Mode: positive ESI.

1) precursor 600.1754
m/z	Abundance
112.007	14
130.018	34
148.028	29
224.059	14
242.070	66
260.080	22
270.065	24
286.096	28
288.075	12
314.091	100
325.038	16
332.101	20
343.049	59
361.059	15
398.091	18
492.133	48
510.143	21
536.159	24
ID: Precursor loses CH2O2 + H2O to 536.159. No confident formula. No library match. Elutes at 5.0 min.

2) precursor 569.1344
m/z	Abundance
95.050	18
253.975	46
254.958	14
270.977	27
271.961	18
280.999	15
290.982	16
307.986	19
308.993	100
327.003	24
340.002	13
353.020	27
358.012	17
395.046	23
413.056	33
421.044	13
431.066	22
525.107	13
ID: Low-mass fragments fit 95.050 C6H7O+. No confident formula. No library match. Elutes at 5.0 min.

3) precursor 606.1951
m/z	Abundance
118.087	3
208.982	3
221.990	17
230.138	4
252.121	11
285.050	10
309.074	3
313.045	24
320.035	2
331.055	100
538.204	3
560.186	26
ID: No confident formula. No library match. Elutes at 5.1 min.

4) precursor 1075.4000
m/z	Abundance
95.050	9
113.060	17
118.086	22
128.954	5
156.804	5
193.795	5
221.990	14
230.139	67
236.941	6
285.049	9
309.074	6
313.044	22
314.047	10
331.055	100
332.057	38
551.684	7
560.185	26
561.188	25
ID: Low-mass fragments fit 118.086 C5H12NO2+, 113.060 C6H9O2+, 95.050 C6H7O+. No confident formula. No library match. Elutes at 5.1 min.

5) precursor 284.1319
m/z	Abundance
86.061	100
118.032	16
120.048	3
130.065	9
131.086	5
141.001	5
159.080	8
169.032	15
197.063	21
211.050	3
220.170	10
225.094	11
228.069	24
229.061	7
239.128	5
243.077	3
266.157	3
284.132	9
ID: Tentative composition C14H22NO3S+. Estimated probability 0.59. Elutes at 5.1 min.
Fragment ions: m/z 86.061 C4H8NO+ (loss of C10H14O2S); m/z 118.032 C4H8NOS+ (loss of C10H14O2); m/z 130.065 C9H8N+ (loss of C5H14O3S); m/z 131.086 C10H11+ (loss of C4H11NO3S); m/z 141.001 C6H5O2S+ (loss of C8H17NO); m/z 159.080 C11H11O+ (loss of C3H11NO2S); m/z 169.032 C8H9O2S+ (loss of C6H13NO); m/z 197.063 C10H13O2S+ (loss of C4H9NO); m/z 220.170 C14H22NO+ (loss of O2S); m/z 225.094 C12H17O2S+ (loss of C2H5NO); m/z 228.069 C10H14NO3S+ (loss of C4H8); m/z 284.132 precursor

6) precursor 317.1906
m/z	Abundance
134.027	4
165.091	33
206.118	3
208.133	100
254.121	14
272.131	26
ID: Formula candidates: C15H29N2O3S+ (100% of fragment height). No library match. Elutes at 5.1 min.

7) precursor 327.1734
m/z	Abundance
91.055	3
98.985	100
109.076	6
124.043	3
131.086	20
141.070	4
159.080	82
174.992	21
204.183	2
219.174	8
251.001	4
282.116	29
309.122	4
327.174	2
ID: Precursor loses C2H7N to 282.116. Low-mass fragments fit 131.086 C10H11+, 109.076 C6H9N2+. No confident formula. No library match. Elutes at 5.1 min.

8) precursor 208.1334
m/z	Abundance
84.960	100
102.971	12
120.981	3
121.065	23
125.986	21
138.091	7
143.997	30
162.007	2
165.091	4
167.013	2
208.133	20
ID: Ion formula C12H18NO2+; adduct and structure open. Some main peaks are unassigned, so the spectrum may be mixed. Elutes at 5.1 min.

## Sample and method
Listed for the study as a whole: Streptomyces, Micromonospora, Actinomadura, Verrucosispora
Acquired on: Q Exactive
Material: bacterial culture crude extract
Time: 7 days
Extract: ethyl acetate
Method: Q Exactive, C18, positive mode
Strain: PTE-028
Medium: medium A1
Study: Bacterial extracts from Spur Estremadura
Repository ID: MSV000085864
